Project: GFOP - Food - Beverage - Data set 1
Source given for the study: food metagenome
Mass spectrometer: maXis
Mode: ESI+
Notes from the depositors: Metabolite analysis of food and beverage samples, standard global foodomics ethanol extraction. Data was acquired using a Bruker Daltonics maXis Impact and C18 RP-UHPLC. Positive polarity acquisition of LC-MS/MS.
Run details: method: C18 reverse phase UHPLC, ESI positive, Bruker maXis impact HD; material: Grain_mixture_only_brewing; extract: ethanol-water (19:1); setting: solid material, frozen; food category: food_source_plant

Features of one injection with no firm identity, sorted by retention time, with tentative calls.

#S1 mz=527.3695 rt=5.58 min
s (30-100%) at m/z 425.3167 [C27H41N2O2+ loss of CH10O5]	426.3200.
m (5-30%) at m/z 150.0906 [C9H12NO+]	175.1476 [C13H19+]	259.2061 [C18H27O+]	330.2783 [C22H36NO+ loss of C6H15NO6]	347.3055 [C22H39N2O+ loss of C6H12O6]	427.3295 [C27H43N2O2+ loss of CH8O5]	437.3164 [C28H41N2O2+ loss of H10O5]	455.3264 [C28H43N2O3+ loss of H8O4]	456.3296	473.3371 [C28H45N2O4+ loss of 3 H2O]	491.3500 [C28H47N2O5+ loss of 2 H2O]	509.3592 [C28H49N2O6+ loss of H2O].
w (0-5%) at m/z 119.0847	157.1011	167.1185	180.1017	216.1212	331.2829	359.3047	438.3178	492.3527	510.3628.
Call: Ion C28H51N2O7+, likely [M+H]+ of C28H50N2O7; structure open.

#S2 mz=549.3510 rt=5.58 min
s (30-100%) at m/z 399.2980	429.3086	430.3133	549.3512 [C28H50N2NaO7+ (precursor)].
m (5-30%) at m/z 387.2973 [C22H40N2NaO2+ loss of C6H10O5]	388.3032	400.2997	431.3148	513.3234.
w (0-5%) at m/z 184.0740	547.3388.
Call: Ion C28H50N2NaO7+, likely [M+Na]+ of C28H50N2O7; structure open. This ion alone may not settle the call.

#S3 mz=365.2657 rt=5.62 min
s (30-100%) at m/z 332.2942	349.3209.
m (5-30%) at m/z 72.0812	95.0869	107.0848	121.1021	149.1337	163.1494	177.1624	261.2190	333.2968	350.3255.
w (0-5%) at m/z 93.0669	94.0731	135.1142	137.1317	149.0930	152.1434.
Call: Small ions: 107.0848 C8H11+, 72.0812 C4H10N+.

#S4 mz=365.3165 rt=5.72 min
s (30-100%) at m/z 330.2796 [C22H36NO+ loss of H2O + NH3]	347.3062 [C22H39N2O+ loss of H2O].
m (5-30%) at m/z 72.0816 [C4H10N+]	91.0540 [C7H7+]	93.0698 [C7H9+]	105.0689 [C8H9+]	107.0855 [C8H11+]	119.0859 [C9H11+]	121.1003 [C9H13+]	131.0857 [C10H11+]	133.1013 [C10H13+]	138.1272 [C9H16N+]	145.1029	147.1166 [C11H15+]	157.1014 [C12H13+]	161.1319 [C12H17+]	171.1164 [C13H15+ loss of C9H26N2O2]	175.1473 [C13H19+ loss of C9H22N2O2]	217.1951 [C16H25+ loss of C6H16N2O2]	259.2068	331.2824.
w (0-5%) at m/z 95.0863 [C7H11+]	129.0679	135.1174 [C10H15+]	147.0811 [C10H11O+]	231.2106 [C17H27+ loss of C5H14N2O2]	241.1967	348.3095.
Call: A weak lead: FA 18:3;O amide of putrescine, C22H40N2O2, [M+H]+.

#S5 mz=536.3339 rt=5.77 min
s (30-100%) at m/z 184.0729 [C5H15NO4P+].
m (5-30%) at m/z 104.1060 [C5H14NO+]	124.9998 [C2H6O4P+]	518.3241 [C26H49NO7P+ loss of H2O]	519.3240.
w (0-5%) at m/z 185.0754	500.3215	534.3394.
Call: Ion C26H51NO8P+, likely [M+H]+ of C26H50NO8P; structure open.

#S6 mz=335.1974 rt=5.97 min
s (30-100%) at m/z 148.1106 [C10H14N+ loss of C8H13NO4]	176.1072 [C11H14NO+ loss of C7H13NO3]	289.1892 [C17H25N2O2+ loss of CH2O2].
m (5-30%) at m/z 106.0657 [C7H8N+]	108.0450 [C6H6NO+]	131.0857 [C10H11+]	134.0599 [C8H8NO+]	149.1168	154.1582 [C10H20N+ loss of C8H7NO4]	164.1052 [C10H14NO+ loss of C8H13NO3]	176.0726	177.1088	204.0999 [C12H14NO2+ loss of C6H13NO2]	205.1365	233.1268 [C13H17N2O2+ loss of C5H10O2]	261.1954 [C16H25N2O+ loss of C2H2O3].
w (0-5%) at m/z 333.2123.
Call: Ion C18H27N2O4+, likely [M+H]+ of C18H26N2O4; structure open. Class: Carboxylic acids and derivatives.

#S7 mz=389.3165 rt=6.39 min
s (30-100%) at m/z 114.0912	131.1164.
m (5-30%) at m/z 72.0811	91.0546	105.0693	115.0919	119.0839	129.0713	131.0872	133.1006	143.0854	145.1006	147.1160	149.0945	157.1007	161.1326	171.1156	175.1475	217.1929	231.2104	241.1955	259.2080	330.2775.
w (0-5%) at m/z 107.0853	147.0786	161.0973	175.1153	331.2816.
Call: Formula candidates: C24H41N2O2+, score 0.51. Top candidate: [M+H]+ of C24H40N2O2. If C24H41N2O2+: main product ions: 330.2775 C22H36NO+, 241.1955 C18H25+, 231.2104 C17H27+, 217.1929 C16H25+, 175.1475 C13H19+, 171.1156 C13H15+, 161.1326 C12H17+, 157.1007 C12H13+, 149.0945 C10H13O+, 147.1160 C11H15+, 147.0786 C10H11O+, 145.1006 C11H13+, 143.0854 C11H11+, 133.1006 C10H13+, 131.1164 C6H15N2O+, 119.0839 C9H11+, 114.0912 C6H12NO+, 107.0853 C8H11+, 105.0693 C8H9+, 91.0546 C7H7+, 72.0811 C4H10N+.

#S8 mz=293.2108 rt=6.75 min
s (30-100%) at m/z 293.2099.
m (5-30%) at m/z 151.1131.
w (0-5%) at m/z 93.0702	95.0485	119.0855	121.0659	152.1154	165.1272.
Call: The ion is C18H29O3+. This scan alone may not settle the call.

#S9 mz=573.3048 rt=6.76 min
s (30-100%) at m/z 313.2733 [C19H37O3+].
m (5-30%) at m/z 155.0099 [C3H8O5P+]	314.2763.
w (0-5%) at m/z 98.9846	173.0201	261.0368	315.2790.
Call: Probably LPI 16:0, C25H49O12P, as [M+H]+.

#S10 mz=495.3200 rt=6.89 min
s (30-100%) at m/z 184.0728 [C5H15NO4P+]	495.3193 [C23H48N2O7P+ (precursor)].
w (0-5%) at m/z 124.9987	185.0753.
Call: Ion formula probably C23H48N2O7P+. This ion alone may not settle the call.

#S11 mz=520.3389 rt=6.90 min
s (30-100%) at m/z 184.0728 [C5H15NO4P+].
m (5-30%) at m/z 86.0968 [C5H12N+]	104.1067 [C5H14NO+]	134.0950 [C9H12N+]	146.9813	185.0740	313.2740 [C19H37O3+]	409.3213	459.2469	520.3387 [C26H51NO7P+ (precursor)].
w (0-5%) at m/z 86.0808	124.9987 [C2H6O4P+]	162.0914	339.2860 [C21H39O3+ loss of C5H12NO4P]	411.3390	502.3241 [C26H49NO6P+ loss of H2O]	503.3279	518.3186.
Call: A weak lead: LPC 18:2, C26H50NO7P, [M+H]+.

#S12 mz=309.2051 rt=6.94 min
s (30-100%) at m/z 165.0909 [C10H13O2+ loss of C8H16O2].
m (5-30%) at m/z 166.0948	193.1230 [C12H17O2+ loss of C6H12O2].
w (0-5%) at m/z 107.0881	109.1017	135.0834	151.1128	167.1037	181.1182	207.1394	245.1900 [C17H25O+ loss of CH2O2 + H2O]	263.2018	291.1972.
Call: Ion C18H29O4+, likely [M+H]+ of C18H28O4; structure open. This scan alone may not settle the call.

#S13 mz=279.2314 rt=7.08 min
s (30-100%) at m/z 67.0557	81.0694 [C6H9+ loss of C12H22O2]	95.0854 [C7H11+ loss of C11H20O2]	109.1012 [C8H13+ loss of C10H18O2].
m (5-30%) at m/z 79.0545 [C6H7+]	82.0709	91.0536 [C7H7+ loss of C11H24O2]	93.0689 [C7H9+ loss of C11H22O2]	105.0685 [C8H9+ loss of C10H22O2]	107.0853 [C8H11+ loss of C10H20O2]	119.0841 [C9H11+ loss of C9H20O2]	121.0997 [C9H13+ loss of C9H18O2]	123.1191	131.0832	133.1010 [C10H13+ loss of C8H18O2]	135.1173 [C10H15+ loss of C8H16O2]	137.1316 [C10H17+ loss of C8H14O2]	145.1008 [C11H13+ loss of C7H18O2]	147.1172 [C11H15+ loss of C7H16O2]	149.0956 [C10H13O+ loss of C8H18O]	149.1322 [C11H17+ loss of C7H14O2]	159.1165	163.1448	173.1322	279.2333 [C18H31O2+ (precursor)].
w (0-5%) at m/z 80.0557	85.0651	117.0706 [C9H9+ loss of C9H22O2].
Call: Probably FA 18:3, C18H30O2, as [M+H]+.

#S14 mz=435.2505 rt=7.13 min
s (30-100%) at m/z 98.9857	155.0105 [C3H8O5P+]	337.2748 [C21H37O3+ loss of H3PO4].
m (5-30%) at m/z 81.0701 [C6H9+]	83.0855 [C6H11+]	95.0853 [C7H11+]	109.1007 [C8H13+]	116.9936	119.0834	121.1019 [C9H13+]	123.1175 [C9H15+]	133.1029	135.1170 [C10H15+]	137.1315 [C10H17+]	140.0677	147.1172 [C11H15+]	149.1321 [C11H17+]	161.1315 [C12H17+]	173.0208 [C3H10O6P+]	245.2257 [C18H29+ loss of C3H11O7P]	263.2365 [C18H31O+ loss of C3H9O6P]	310.3082	338.2774	339.2767.
w (0-5%) at m/z 107.0884.
Call: A weak lead: LPA 18:2, C21H39O7P, [M+H]+.

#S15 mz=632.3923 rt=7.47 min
s (30-100%) at m/z 306.2778 [C20H36NO+].
m (5-30%) at m/z 198.1478 [C11H20NO2+]	199.1499	307.2814	308.2951 [C20H38NO+]	337.2766.
Call: Ion formula probably C32H59NO9P+.
Possible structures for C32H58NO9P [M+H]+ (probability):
  CCCCCC=CCC=CCCCCCCCC(=O)NCCOP(=O)(O)OCC(COC(=O)CC)OC(=O)CCCCC (0.11)
  CCCCCC=CCC=CCCCCCCCC(=O)NCCOP(=O)(O)OCC(COC(=O)CCCCC)OC(=O)CC (0.07)
  other (0.82)

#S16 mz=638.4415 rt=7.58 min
s (30-100%) at m/z 184.0729 [C5H15NO4P+].
m (5-30%) at m/z 638.4409 [C32H65NO9P+ (precursor)].
w (0-5%) at m/z 185.0763.
Call: A weak lead: PC O-24:1;O2, C32H64NO9P, [M+H]+.

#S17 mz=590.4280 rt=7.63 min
s (30-100%) at m/z 89.0599	133.0856	247.2052 [C17H27O+]	291.2319 [C19H31O2+].
m (5-30%) at m/z 121.0649 [C8H9O+]	147.0824	165.0894 [C10H13O2+]	177.1103	184.0879	184.1322 [C10H18NO2+]	209.1140	248.2074	292.2357	335.2617	359.2104	447.2585 [C22H39O9+ loss of C9H21N]	573.3987 [C31H57O9+ loss of NH3]	574.4022.
Call: [M+NH4]+ of C31H56O9; a weak lead is CCCCCCCCCc1ccc(OCCOCCOCCOCCOCCOCCOCCOCCO)cc1 or something close to it. Class: Benzene and substituted derivatives.
Possible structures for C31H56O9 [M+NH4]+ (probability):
  CCCCCCC(C)(C)c1ccc(OCCOCCOCCOCCOCCOCCOCCOCCO)cc1 (0.19)
  CCCCCCCCCc1ccc(OCCOCCOCCOCCOCCOCCOCCOCCO)cc1 (0.19)
  other (0.62)

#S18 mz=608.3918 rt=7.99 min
s (30-100%) at m/z 467.3739 [C28H51O5+ loss of C2H8NO4P]	468.3764.
m (5-30%) at m/z 109.1011 [C8H13+]	155.1031	173.1146	229.1452	239.2371 [C16H31O+]	313.2706 [C19H37O3+]	590.3755 [C30H57NO8P+ loss of H2O].
w (0-5%) at m/z 137.0988	184.0759 [C12H10NO+]	295.2284	334.1401	469.3784	605.5386.
Call: Probably PE 25:1;O, C30H58NO9P, as [M+H]+.

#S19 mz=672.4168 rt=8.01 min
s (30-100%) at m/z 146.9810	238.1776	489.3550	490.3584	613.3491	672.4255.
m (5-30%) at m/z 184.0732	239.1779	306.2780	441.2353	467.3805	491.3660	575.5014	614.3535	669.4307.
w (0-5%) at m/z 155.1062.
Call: Formula candidates: C33H64NNaO9P+, score 0.41.
